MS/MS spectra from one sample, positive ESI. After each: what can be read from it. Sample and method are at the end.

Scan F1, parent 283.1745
intense: [45.034 [C2H5O+] / 89.060 [C4H9O2+]]
moderate: [71.068 / 95.059 / 111.047 / 122.027 / 133.086 [C6H13O3+]]
faint: [61.039 / 169.101]
Which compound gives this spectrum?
Tentatively Hexaethylene glycol, OCCOCCOCCOCCOCCOCCO (C12H26O7, [M+H]+). Likely class: Organooxygen compounds. Estimated probability 0.68. Retention time: 45.3 min.
Structure candidates for C12H26O7 [M+H]+, most likely first: Hexaethylene glycol, OCCOCCOCCOCCOCCOCCO: 0.68; not listed: 0.32

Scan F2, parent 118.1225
intense: [44.050 [C2H6N+] / 58.066 [C3H8N+] / 59.073]
moderate: [45.034 [C2H5O+] / 72.081 [C4H10N+] / 100.111 [C6H14N+]]
faint: [46.065 / 74.096 [C4H12N+] / 118.124 [precursor]]
What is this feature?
[M+H]+ of C6H15NO, probably N,N-Diethylethanolamine, CCN(CC)CCO. Likely class: Organonitrogen compounds. Estimated probability 0.80. Retention time: 45.4 min.
Structure candidates for C6H15NO [M+H]+, most likely first: N,N-Diethylethanolamine, CCN(CC)CCO: 0.80; not listed: 0.20

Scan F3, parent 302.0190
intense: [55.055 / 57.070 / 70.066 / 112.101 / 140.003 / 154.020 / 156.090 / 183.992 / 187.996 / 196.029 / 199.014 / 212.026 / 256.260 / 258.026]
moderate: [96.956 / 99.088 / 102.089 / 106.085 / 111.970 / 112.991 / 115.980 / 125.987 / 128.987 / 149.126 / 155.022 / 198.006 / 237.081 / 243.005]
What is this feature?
Precursor loses C6H8O6 to 125.987. Fragments with one fitting formula: 70.066 C4H8N+, 57.070 C4H9+, 55.055 C4H7+. Possible markers: 70.066 (proline immonium). Retention time: 44.9 min.

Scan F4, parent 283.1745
intense: [45.034 [C2H5O+] / 133.088]
moderate: [73.040 / 87.043 [C4H7O2+] / 89.057 / 238.236 / 283.178 [precursor]]
faint: [57.034 / 114.053 / 206.100]
Identity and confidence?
Tentatively Hexaethylene glycol, OCCOCCOCCOCCOCCOCCO (C12H26O7, [M+H]+). The call may need more than this one scan. Estimated probability 0.60. Retention time: 44.8 min.
Structure candidates for C12H26O7 [M+H]+, most likely first: Hexaethylene glycol, OCCOCCOCCOCCOCCOCCO: 0.60; not listed: 0.40

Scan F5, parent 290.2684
intense: [242.247 [C15H32NO+] / 290.269 [precursor]]
moderate: [56.049 [C3H6N+] / 74.059 [C3H8NO+] / 85.102 [C6H13+] / 86.060 [C4H8NO+] / 88.076 [C4H10NO+] / 98.975 / 118.084 / 122.080 / 128.997 / 272.257 [C16H34NO2+]]
faint: [41.039 / 45.034 [C2H5O+] / 58.064 / 60.046 / 97.100 [C7H13+] / 114.972 / 142.967 / 144.085 / 152.069 / 171.986 / 172.950 / 205.127 / 226.211 / 246.072 / 258.180]
What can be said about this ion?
Tentatively N,N-bis(2-hydroxyethyl)dodecan-1-amine oxide, CCCCCCCCCCCC[N+]([O-])(CCO)CCO or a related isomer (C16H35NO3, [M+H]+). Likely class: Organonitrogen compounds. Estimated probability 0.57. Retention time: 45.1 min.
Structure candidates for C16H35NO3 [M+H]+, most likely first: N,N-bis(2-hydroxyethyl)dodecan-1-amine oxide, CCCCCCCCCCCC[N+]([O-])(CCO)CCO: 0.57; not listed: 0.43

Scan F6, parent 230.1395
intense: [124.087 [C6H10N3+] / 230.139 [precursor]]
moderate: [42.035 / 58.064 [C3H8N+] / 59.061 [C2H7N2+] / 82.065 [C5H8N+] / 84.958 / 96.087 / 107.062 / 112.990 / 148.084 / 172.088 [C10H10N3+] / 212.237]
faint: [73.946 / 86.096 [C5H12N+] / 149.079 / 171.076]
What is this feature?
The ion is C12H16N5+. Likely class: Diazines. This scan alone may not settle the call. Estimated probability 0.98. Retention time: 45.2 min.

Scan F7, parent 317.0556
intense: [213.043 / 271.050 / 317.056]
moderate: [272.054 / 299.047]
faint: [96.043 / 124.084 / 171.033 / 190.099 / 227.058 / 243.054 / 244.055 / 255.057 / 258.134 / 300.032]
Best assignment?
Tentative formulas, best first: C13H14N2NaO4S+, score 0.16. Precursor loses CH2O2 to 271.050. Retention time: 45.5 min.

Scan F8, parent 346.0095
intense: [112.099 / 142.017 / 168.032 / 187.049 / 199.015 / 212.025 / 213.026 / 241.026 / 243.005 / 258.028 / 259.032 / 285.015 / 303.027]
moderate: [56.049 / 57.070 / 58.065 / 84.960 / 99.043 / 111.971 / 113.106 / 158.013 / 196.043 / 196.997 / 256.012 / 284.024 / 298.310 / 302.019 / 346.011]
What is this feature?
Precursor loses CO2 to 302.019. Fragments with one fitting formula: 58.065 C3H8N+, 57.070 C4H9+, 56.049 C3H6N+. Retention time: 45.1 min.

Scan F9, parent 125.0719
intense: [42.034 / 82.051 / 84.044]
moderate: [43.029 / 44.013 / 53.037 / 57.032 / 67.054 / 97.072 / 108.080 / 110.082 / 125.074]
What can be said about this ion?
Fragments with one fitting formula: 84.044 C4H6NO+, 67.054 C5H7+, 42.034 C2H4N+. Possible markers: 84.044 (glutamate or glutamine fragment). Retention time: 45.3 min.

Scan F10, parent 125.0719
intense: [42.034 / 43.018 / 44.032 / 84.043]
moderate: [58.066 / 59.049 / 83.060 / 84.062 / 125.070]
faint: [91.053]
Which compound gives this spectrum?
Fragments with one fitting formula: 83.060 C4H7N2+, 43.018 C2H3O+, 42.034 C2H4N+. Retention time: 44.8 min.

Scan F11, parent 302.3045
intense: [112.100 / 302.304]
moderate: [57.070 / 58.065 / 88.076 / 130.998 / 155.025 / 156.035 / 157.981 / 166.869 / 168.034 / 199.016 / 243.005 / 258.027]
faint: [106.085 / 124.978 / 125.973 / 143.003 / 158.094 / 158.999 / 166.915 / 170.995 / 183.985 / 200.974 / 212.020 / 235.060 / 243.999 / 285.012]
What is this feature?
Tentative composition C18H40NO2+. Retention time: 45.3 min.

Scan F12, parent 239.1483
intense: [45.034 [C2H5O+] / 89.060 [C4H9O2+]]
moderate: [59.049 [C3H7O+] / 133.085 [C6H13O3+] / 175.107]
faint: [81.031]
Identity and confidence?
[M+H]+ of C10H22O6; probably pentaethylene glycol, OCCOCCOCCOCCOCCO or a near isomer. Likely class: Organooxygen compounds. Estimated probability 0.79. Retention time: 45.7 min.
Structure candidates for C10H22O6 [M+H]+, most likely first: pentaethylene glycol, OCCOCCOCCOCCOCCO: 0.37; not listed: 0.63

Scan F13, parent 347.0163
intense: [113.107 / 141.012 / 187.051 [C10H7N2O2+] / 195.022 / 197.038 / 215.048 [C11H6FN3O+•] / 259.035 / 285.015 [C11H5ClF3N4+] / 303.027 [C11H7ClF3N4O+] / 347.016 [precursor]]
moderate: [45.045 / 69.918 / 89.062 / 109.093 / 112.100 / 114.110 / 143.029 / 153.010 / 155.025 / 185.037 / 213.030 / 214.989 / 243.004 / 255.002 / 257.021 [C12H6ClN4O+] / 286.993 [C10H3ClF3N4O+] / 304.032 / 329.322]
Best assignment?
Tentative composition C12H7ClF3N4O3+. This scan alone may not settle the call. Estimated probability 0.56. Retention time: 45.0 min.

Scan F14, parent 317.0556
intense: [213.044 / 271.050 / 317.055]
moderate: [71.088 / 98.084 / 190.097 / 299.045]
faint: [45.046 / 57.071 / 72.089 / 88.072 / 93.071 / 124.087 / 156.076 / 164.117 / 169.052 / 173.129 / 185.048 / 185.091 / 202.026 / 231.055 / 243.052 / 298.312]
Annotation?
Precursor loses H2O to 299.045, CH2O2 to 271.050. Retention time: 44.9 min.

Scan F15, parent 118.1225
intense: [58.065 [C3H8N+] / 59.073]
moderate: [44.050 [C2H6N+] / 45.034 [C2H5O+] / 72.081 [C4H10N+] / 100.112 [C6H14N+]]
faint: [46.066 / 118.120]
Annotation?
[M+H]+ of C6H15NO, probably N,N-Diethylethanolamine, CCN(CC)CCO. Likely class: Organonitrogen compounds. Estimated probability 0.80. Retention time: 44.9 min.
Structure candidates for C6H15NO [M+H]+, most likely first: N,N-Diethylethanolamine, CCN(CC)CCO: 0.80; not listed: 0.20

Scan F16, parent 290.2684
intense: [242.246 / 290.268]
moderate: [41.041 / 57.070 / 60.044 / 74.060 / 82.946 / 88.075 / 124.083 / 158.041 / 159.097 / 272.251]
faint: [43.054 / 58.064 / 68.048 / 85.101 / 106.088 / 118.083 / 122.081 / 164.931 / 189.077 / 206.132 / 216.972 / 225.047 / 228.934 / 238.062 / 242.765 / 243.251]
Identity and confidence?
Ion C16H36NO3+, likely [M+H]+ of C16H35NO3; structure open. Retention time: 45.6 min.

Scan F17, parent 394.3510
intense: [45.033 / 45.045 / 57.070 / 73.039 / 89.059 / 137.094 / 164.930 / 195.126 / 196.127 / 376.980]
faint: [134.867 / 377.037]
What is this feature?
Tentative composition C21H48NO5+. The call may need more than this one scan. Retention time: 45.7 min.

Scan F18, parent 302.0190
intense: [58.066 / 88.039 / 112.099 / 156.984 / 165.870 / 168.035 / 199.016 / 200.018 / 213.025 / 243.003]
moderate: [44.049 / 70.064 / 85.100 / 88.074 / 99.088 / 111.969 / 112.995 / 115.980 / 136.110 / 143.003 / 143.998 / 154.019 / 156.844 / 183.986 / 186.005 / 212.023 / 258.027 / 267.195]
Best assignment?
Fragments with one fitting formula: 88.039 C3H6NO2+, 70.064 C4H8N+, 58.066 C3H8N+, 44.049 C2H6N+. Retention time: 45.6 min.

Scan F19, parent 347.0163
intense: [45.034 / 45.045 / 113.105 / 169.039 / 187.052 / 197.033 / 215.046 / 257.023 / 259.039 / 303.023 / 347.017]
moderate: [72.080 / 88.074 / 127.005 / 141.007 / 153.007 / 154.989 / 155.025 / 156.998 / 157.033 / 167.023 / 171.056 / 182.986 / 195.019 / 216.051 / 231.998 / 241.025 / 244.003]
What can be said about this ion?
Fragments with one fitting formula: 72.080 C4H10N+, 45.034 C2H5O+. Retention time: 45.5 min.

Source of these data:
Sample origin: Homo sapiens
MS platform: 6545 Q-TOF LC/MS
Sample metadata: dose: 15 uL injection
Project: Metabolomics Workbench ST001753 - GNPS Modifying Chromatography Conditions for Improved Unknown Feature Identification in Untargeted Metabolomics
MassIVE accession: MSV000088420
